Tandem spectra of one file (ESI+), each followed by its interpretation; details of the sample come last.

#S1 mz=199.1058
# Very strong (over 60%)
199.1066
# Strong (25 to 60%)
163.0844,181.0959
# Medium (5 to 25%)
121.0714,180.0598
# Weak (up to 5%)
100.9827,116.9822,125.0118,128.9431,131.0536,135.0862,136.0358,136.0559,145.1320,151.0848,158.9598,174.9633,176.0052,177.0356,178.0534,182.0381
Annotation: Ion C9H15N2O3+, likely [M+H]+ of C9H14N2O3; structure open. A better scan would help confirm this. RT = 41 s.
Fragment ions: m/z 151.0848 C8H11N2O+; m/z 163.0844 C9H11N2O+; m/z 181.0959 C9H13N2O2+; m/z 199.1066 C9H15N2O3+ precursor
Structure candidates for C9H14N2O3 [M+H]+, most likely first: 2-Methyl-3-(2',3',4'-trihydroxybutyl)pyrazine, Cc1nccnc1CC(O)C(O)CO (44%); 4-(6-methylpyrazin-2-yl)butane-1,2,3-triol, Cc1cncc(CC(O)C(O)CO)n1 (17%); none of these (39%)

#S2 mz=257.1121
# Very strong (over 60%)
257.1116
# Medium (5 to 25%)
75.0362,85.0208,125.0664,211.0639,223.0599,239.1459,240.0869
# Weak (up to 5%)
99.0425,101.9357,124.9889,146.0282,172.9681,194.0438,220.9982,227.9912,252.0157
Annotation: Tentative composition C11H17N2O5+. A better scan would help confirm this. RT = 29 s

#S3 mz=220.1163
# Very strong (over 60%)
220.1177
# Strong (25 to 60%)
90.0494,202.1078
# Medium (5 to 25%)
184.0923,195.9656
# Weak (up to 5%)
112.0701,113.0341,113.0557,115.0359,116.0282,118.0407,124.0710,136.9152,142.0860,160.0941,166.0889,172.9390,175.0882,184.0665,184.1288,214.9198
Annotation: Ion C9H18NO5+, likely [M+H]+ of C9H17NO5; structure open. RT = 54 s

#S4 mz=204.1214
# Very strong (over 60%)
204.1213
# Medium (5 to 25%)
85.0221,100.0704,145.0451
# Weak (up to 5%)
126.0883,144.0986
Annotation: Tentative composition C9H18NO4+. RT = 18 s

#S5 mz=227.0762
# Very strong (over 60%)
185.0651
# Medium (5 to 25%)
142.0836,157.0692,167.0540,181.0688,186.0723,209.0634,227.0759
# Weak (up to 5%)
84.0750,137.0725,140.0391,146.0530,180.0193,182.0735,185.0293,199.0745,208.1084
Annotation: Ion C8H11N4O4+, likely [M+H]+ of C8H10N4O4; structure open. A better scan would help confirm this. RT = 23 s.
Fragment ions: m/z 167.0540 C6H7N4O2+; m/z 185.0651 C6H9N4O3+; m/z 227.0759 C8H11N4O4+ precursor
Structure candidates for C8H10N4O4 [M+H]+, most likely first: 5-Acetylamino-6-formylamino-3-methyluracil, CC(=O)Nc1c(NC=O)[nH]c(=O)n(C)c1=O (38%); CC(=O)N1C(=O)NC2NC(=O)N(C(C)=O)C21 (6%); CC(=O)N1C(=O)NC2C1NC(=O)N2C(C)=O (4%); none of these (52%)

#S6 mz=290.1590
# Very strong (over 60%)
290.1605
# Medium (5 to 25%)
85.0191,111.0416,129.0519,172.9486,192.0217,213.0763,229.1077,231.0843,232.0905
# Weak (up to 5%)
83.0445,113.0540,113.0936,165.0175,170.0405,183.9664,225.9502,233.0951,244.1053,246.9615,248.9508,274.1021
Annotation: The ion is C13H24NO6+. A better scan would help confirm this. RT = 49 s

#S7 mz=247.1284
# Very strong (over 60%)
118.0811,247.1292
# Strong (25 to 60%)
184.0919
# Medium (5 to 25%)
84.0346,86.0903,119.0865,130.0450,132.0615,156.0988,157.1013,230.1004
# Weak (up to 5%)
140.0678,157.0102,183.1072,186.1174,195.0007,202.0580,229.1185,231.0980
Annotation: The ion is C10H19N2O5+. Much of the strong signal is not assigned to this ion. RT = 36 s

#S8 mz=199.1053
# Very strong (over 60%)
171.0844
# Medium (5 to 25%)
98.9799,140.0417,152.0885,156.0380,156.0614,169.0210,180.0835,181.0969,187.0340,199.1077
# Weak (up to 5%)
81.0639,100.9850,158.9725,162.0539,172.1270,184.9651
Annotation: Tentative composition C9H15N2O3+. A better scan would help confirm this. Much of the strong signal is not assigned to this ion. RT = 35 s

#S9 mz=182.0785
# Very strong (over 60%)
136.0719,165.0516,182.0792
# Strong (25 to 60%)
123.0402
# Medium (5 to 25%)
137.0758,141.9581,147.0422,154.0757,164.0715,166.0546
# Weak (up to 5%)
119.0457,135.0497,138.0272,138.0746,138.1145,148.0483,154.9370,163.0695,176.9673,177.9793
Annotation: Tentative composition C7H13NNaO3+. A better scan would help confirm this. RT = 22 s.
Fragment ions: m/z 123.0402 C5H8NaO2+; m/z 136.0719 C6H11NNaO+; m/z 165.0516 C7H10NaO3+; m/z 182.0792 C7H13NNaO3+ precursor

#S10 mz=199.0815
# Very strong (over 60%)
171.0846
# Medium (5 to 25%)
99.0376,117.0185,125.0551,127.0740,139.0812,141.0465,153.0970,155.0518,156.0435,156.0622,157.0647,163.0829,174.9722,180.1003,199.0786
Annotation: The ion is C7H11N4O3+. A better scan would help confirm this. RT = 36 s

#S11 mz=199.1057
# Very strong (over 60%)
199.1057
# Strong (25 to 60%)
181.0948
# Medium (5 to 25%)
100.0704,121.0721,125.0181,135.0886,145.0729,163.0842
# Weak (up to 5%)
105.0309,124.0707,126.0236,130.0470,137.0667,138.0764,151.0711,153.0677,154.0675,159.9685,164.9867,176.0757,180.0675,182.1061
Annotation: Ion C9H15N2O3+, likely [M+H]+ of C9H14N2O3; structure open. A better scan would help confirm this. RT = 40 s.
Fragment ions: m/z 163.0842 C9H11N2O+; m/z 181.0948 C9H13N2O2+; m/z 199.1057 C9H15N2O3+ precursor
Structure candidates for C9H14N2O3 [M+H]+, most likely first: 2-Methyl-3-(2',3',4'-trihydroxybutyl)pyrazine, Cc1nccnc1CC(O)C(O)CO (44%); 4-(6-methylpyrazin-2-yl)butane-1,2,3-triol, Cc1cncc(CC(O)C(O)CO)n1 (17%); none of these (39%)

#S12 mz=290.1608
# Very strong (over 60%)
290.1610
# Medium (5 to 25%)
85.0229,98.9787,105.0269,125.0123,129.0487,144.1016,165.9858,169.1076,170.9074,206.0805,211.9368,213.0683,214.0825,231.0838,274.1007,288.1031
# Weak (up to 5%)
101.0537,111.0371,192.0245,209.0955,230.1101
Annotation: The ion is C13H24NO6+. A better scan would help confirm this. RT = 51 s

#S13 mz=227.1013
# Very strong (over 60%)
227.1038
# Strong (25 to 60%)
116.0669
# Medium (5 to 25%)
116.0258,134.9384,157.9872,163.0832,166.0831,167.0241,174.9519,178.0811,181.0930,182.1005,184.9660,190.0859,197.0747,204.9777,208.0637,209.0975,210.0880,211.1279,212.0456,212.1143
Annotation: The ion is C10H15N2O4+. A better scan would help confirm this. RT = 52 s

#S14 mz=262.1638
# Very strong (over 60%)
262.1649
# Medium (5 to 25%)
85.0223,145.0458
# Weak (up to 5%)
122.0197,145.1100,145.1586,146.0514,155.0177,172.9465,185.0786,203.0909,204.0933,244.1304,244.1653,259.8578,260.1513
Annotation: Ion C12H24NO5+, likely [M+H]+ of C12H23NO5; structure open. RT = 32 s

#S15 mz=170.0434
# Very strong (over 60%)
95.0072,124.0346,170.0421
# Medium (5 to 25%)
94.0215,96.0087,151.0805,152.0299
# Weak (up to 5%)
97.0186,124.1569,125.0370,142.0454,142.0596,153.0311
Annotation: Tentative composition C7H8NO4+. A better scan would help confirm this. RT = 45 s

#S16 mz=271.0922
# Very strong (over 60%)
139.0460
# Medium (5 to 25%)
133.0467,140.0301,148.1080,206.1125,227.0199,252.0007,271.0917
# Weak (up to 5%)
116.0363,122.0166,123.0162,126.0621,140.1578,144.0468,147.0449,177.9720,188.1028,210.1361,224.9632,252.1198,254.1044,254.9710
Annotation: Ion C11H15N2O6+, likely [M+H]+ of C11H14N2O6; structure open. A better scan would help confirm this. RT = 31 s.
Fragment ions: m/z 147.0449 C9H7O2+; m/z 271.0917 C11H15N2O6+ precursor
Structure candidates for C11H14N2O6 [M+H]+, most likely first: 1 Beta-ribofuranosylpyridin-4-one 3-carboxamide, NC(=O)c1cn(C2OC(CO)C(O)C2O)ccc1=O (13%); NC(=O)c1cccn(C2OC(CO)C(O)C2O)c1=O (5%); none of these (82%)

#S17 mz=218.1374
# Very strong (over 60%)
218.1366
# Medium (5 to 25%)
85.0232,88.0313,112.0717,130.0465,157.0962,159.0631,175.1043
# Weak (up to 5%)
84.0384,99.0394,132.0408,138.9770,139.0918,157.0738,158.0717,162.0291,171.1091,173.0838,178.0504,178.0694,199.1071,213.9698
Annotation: Tentative composition C10H20NO4+. RT = 28 s

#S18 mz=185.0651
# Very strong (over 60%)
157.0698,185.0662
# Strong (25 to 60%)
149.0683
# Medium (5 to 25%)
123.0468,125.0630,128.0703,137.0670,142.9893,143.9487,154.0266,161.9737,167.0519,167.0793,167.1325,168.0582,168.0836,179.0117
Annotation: Ion C6H9N4O3+, likely [M+H]+ of C6H8N4O3; structure open. A better scan would help confirm this. RT = 25 s.
Fragment ions: m/z 157.0698 C5H9N4O2+; m/z 185.0662 C6H9N4O3+ precursor
Structure candidates for C6H8N4O3 [M+H]+, most likely first: N-(6-amino-3-methyl-2,4-dioxo-1H-pyrimidin-5-yl)formamide, Cn1c(=O)[nH]c(N)c(NC=O)c1=O (15%); 2-hydroxy-1-methyl-2,3,7,9-tetrahydropurine-6,8-dione, CN1C(=O)c2[nH]c(=O)[nH]c2NC1O (10%); Cn1c(=O)[nH]c(NC=O)c(N)c1=O (in silico) (4%); none of these (71%)

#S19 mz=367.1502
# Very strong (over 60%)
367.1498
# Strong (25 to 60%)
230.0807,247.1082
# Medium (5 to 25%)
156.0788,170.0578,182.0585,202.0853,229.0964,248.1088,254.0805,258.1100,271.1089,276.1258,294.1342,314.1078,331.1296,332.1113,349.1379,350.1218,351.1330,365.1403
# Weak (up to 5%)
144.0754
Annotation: [M+H]+ of C17H22N2O7; a weak lead is Tryptophan 2-C-mannoside, NC(Cc1c(C2OC(CO)C(O)C(O)C2O)[nH]c2ccccc12)C(=O)O or something close to it. RT = 37 s.
Fragment ions: m/z 156.0788 C11H10N+; m/z 170.0578 C11H8NO+; m/z 182.0585 C12H8NO+; m/z 202.0853 C12H12NO2+; m/z 229.0964 C13H13N2O2+; m/z 230.0807 C13H12NO3+; m/z 247.1082 C13H15N2O3+; m/z 254.0805 C15H12NO3+; m/z 258.1100 C15H16NO3+; m/z 271.1089 C15H15N2O3+; m/z 294.1342 C15H20NO5+; m/z 331.1296 C17H19N2O5+; m/z 332.1113 C17H18NO6+; m/z 349.1379 C17H21N2O6+; m/z 350.1218 C17H20NO7+; m/z 367.1498 C17H23N2O7+ precursor
Structure candidates for C17H22N2O7 [M+H]+, most likely first: Tryptophan 2-C-mannoside, NC(Cc1c(C2OC(CO)C(O)C(O)C2O)[nH]c2ccccc12)C(=O)O (40%); O=C(O)C1Cc2c([nH]c3ccccc23)C(C(O)C(O)C(O)C(O)CO)N1 (9%); none of these (51%)

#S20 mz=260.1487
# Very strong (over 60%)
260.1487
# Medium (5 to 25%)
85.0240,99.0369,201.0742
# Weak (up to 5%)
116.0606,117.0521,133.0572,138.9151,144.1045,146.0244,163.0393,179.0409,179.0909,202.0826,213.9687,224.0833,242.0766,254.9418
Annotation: Tentative composition C12H22NO5+. A better scan would help confirm this. RT = 29 s

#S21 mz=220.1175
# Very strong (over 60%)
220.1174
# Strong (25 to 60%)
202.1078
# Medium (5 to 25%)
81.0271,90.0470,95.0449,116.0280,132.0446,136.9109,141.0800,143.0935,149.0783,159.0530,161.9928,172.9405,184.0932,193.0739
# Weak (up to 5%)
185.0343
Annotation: The ion is C9H18NO5+. A better scan would help confirm this. RT = 53 s

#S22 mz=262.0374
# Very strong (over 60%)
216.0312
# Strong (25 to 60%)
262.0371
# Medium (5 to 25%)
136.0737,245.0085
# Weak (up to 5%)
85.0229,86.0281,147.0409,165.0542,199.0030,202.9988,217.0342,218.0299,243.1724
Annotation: Likely tyrosine O-sulfate, NC(Cc1ccc(OS(=O)(=O)O)cc1)C(=O)O (C9H11NO6S, [M+H]+). Class: Carboxylic acids and derivatives. RT = 23 s.
Fragment ions: m/z 136.0737 C8H10NO+ tyrosine immonium; m/z 202.9988 C7H7O5S+; m/z 216.0312 C8H10NO4S+; m/z 245.0085 C9H9O6S+; m/z 262.0371 C9H12NO6S+ precursor
Structure candidates for C9H11NO6S [M+H]+, most likely first: tyrosine O-sulfate, NC(Cc1ccc(OS(=O)(=O)O)cc1)C(=O)O (72%); none of these (28%)

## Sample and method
Organism: Homo sapiens
MS platform: maXis
Clinical group: healthy
Material: urine
Title: DrugMetabolism
Keywords: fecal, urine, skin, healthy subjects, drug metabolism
